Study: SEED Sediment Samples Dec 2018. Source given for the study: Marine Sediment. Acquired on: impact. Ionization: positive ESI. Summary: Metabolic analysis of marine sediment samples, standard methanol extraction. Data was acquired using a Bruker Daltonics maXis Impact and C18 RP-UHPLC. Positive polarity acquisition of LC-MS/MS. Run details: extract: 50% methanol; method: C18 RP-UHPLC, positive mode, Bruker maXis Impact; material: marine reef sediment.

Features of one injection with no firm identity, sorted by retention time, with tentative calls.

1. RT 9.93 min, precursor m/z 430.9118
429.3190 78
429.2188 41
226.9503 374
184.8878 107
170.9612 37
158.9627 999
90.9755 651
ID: Reads as salt cluster ion (C6H6O12Na7+). (p = 0.84)

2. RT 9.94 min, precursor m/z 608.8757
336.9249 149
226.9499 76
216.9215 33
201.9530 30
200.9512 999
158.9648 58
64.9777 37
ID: Likely inorganic or metal-containing ion. (p = 0.80)

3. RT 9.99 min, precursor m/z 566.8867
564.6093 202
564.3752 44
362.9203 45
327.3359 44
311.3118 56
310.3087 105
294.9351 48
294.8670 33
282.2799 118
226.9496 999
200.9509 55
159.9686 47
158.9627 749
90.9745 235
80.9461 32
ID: Likely inorganic or metal-containing ion. (p = 0.80)

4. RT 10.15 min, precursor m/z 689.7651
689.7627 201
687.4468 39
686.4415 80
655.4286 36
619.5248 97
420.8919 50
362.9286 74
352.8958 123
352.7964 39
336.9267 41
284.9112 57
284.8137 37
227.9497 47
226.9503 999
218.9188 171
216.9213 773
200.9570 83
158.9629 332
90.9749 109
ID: Likely inorganic or metal-containing ion. (p = 0.80)

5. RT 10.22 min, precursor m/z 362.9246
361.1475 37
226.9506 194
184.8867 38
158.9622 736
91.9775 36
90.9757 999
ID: Likely inorganic or metal-containing ion. (p = 0.80)

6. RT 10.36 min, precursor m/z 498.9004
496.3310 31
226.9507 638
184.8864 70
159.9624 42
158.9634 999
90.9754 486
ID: Reads as salt cluster ion (C7H3O10F6Na6+). (p = 0.96)

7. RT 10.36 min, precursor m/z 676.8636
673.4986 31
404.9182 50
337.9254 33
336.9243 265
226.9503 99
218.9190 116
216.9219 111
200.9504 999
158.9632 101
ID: Likely inorganic or metal-containing ion. (p = 0.80)

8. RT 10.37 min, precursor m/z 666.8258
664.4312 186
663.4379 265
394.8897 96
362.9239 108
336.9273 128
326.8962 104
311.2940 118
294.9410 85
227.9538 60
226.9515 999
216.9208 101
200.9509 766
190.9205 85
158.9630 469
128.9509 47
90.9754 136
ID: Likely inorganic or metal-containing ion. (p = 0.80)

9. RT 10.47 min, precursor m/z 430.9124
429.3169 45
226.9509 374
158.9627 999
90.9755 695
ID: Likely inorganic or metal-containing ion. (p = 0.80)

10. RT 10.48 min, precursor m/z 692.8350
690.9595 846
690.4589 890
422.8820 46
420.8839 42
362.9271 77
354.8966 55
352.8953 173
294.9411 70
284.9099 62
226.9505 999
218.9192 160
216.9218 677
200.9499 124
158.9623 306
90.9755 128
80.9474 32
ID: Likely inorganic or metal-containing ion. (p = 0.80)

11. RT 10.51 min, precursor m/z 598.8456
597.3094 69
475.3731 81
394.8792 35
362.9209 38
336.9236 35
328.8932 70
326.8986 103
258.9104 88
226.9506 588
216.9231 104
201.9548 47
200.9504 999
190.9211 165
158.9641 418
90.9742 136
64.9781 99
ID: Likely inorganic or metal-containing ion. (p = 0.80)

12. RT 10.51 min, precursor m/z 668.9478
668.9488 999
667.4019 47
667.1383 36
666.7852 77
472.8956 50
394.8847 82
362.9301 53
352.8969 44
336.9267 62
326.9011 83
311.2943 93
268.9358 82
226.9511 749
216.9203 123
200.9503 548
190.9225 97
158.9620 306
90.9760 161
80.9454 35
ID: Likely inorganic or metal-containing ion. (p = 0.65)

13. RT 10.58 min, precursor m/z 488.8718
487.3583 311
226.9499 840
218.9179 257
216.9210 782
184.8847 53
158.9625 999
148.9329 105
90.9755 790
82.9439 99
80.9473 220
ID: Likely inorganic or metal-containing ion. (p = 0.80)

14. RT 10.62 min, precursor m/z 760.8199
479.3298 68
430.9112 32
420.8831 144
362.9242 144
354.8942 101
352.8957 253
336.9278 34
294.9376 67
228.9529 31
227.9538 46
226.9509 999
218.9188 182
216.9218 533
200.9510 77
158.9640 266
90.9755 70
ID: Reads as salt cluster ion (C10H10O20ClNa12+). (p = 0.61)

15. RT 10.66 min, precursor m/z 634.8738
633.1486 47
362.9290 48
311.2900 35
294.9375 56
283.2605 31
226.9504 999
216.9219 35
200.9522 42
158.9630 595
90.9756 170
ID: Likely inorganic or metal-containing ion. (p = 0.80)

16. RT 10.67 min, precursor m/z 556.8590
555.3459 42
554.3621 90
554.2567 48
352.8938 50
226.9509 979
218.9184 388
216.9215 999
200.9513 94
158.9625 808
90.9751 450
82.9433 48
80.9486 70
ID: Likely inorganic or metal-containing ion. (p = 0.80)
